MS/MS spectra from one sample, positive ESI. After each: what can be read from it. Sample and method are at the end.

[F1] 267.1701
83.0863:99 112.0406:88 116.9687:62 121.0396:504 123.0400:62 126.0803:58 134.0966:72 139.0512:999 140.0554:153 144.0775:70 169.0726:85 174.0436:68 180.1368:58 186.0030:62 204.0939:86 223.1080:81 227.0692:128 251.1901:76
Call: C14H23N2O3+; most likely C14H22N2O3 as [M+H]+. No structure assigned. It comes off at 3.4 min.

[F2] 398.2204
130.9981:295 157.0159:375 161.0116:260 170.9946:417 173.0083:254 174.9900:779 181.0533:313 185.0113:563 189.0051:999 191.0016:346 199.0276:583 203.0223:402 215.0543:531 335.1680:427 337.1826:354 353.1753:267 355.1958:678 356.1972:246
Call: By mass alone: 173.0083 C6H5O6+. It comes off at 7.1 min.

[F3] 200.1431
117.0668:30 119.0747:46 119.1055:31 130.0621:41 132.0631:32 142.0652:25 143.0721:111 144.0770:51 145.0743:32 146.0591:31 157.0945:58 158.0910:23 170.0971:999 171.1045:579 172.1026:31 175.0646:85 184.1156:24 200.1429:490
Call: Best ion formula, uncertain: C14H18N+. It comes off at 3.5 min.
Peaks: 143.0721: C10H9N+• | 170.0971: C12H12N+ (C2H6 lost) | 171.1045: C12H13N+• | 200.1429: C14H18N+ (precursor)
Ranked candidates for C14H17N [M+H]+: 6-butan-2-yl-2-methylquinoline, CCC(C)c1ccc2nc(C)ccc2c1: 0.13 | 2-butan-2-yl-4-methylquinoline, CCC(C)c1cc(C)c2ccccc2n1: 0.07 | not listed: 0.80

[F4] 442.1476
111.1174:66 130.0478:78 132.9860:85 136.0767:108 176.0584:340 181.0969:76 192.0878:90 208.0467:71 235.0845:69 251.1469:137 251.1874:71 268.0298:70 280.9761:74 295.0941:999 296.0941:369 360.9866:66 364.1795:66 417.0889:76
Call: [M+H]+ of C19H19N7O6; best candidate, uncertain: folic acid, Nc1nc(=O)c2nc(CNc3ccc(C(=O)NC(CCC(=O)O)C(=O)O)cc3)cnc2[nH]1. Class: Carboxylic acids and derivatives. It comes off at 2.4 min.
Peaks: 176.0584: C9H8N2O2+• | 181.0969: C9H13N2O2+ | 192.0878: C8H10N5O+ | 208.0467: C7H6N5O3+ | 268.0298: C8H6N5O6+ | 295.0941: C14H11N6O2+
Ranked candidates for C19H19N7O6 [M+H]+: folic acid, Nc1nc(=O)c2nc(CNc3ccc(C(=O)NC(CCC(=O)O)C(=O)O)cc3)cnc2[nH]1: 0.58 | not listed: 0.42

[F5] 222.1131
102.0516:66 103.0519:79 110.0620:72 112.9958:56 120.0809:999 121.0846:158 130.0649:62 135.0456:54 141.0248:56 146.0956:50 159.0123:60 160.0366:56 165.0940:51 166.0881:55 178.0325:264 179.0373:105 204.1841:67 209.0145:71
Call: C12H16NO3+; most likely C12H15NO3 as [M+H]+. No structure assigned. This scan alone may not settle the call. It comes off at 3.4 min.
Peaks: 120.0809: C8H10N+ | 130.0649: C9H8N+ (C3H8O3 lost) | 146.0956: C10H12N+ (C2H4O3 lost)
Ranked candidates for C12H15NO3 [M+H]+: 3-phenyl-2-(propanoylamino)propanoic acid, CCC(=O)NC(Cc1ccccc1)C(=O)O: 0.19 | not listed: 0.81

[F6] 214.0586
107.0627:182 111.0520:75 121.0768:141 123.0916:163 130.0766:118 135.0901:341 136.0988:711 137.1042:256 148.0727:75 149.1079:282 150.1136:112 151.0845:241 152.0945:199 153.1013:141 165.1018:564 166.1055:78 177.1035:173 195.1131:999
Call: Not annotated. It comes off at 0.3 min.

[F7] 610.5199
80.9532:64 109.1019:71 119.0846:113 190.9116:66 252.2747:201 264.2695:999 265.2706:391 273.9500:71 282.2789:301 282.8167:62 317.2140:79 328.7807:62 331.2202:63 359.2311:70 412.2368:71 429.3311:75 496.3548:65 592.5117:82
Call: Best ion formula, uncertain: C40H68NO3+. It comes off at 9.9 min.

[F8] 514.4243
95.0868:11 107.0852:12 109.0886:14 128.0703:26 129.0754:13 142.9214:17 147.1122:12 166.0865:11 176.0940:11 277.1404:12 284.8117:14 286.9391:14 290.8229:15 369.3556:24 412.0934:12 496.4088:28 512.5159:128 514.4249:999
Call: By mass alone: 166.0865 C9H12NO2+, 147.1122 C6H15N2O2+, 128.0703 C6H10NO2+, 107.0852 C8H11+. It comes off at 9.9 min.

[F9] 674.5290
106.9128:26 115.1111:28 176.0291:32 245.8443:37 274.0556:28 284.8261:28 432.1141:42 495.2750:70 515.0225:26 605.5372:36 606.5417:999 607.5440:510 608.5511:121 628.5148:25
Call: Reads as inorganic or metal-containing ion. It comes off at 10.7 min.

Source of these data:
Sample origin: Mus musculus
Instrument: impact
Extract: methanol-water (1:1)
Material: caecum tissue
Method: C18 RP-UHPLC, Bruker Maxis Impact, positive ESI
Health: healthy
Project: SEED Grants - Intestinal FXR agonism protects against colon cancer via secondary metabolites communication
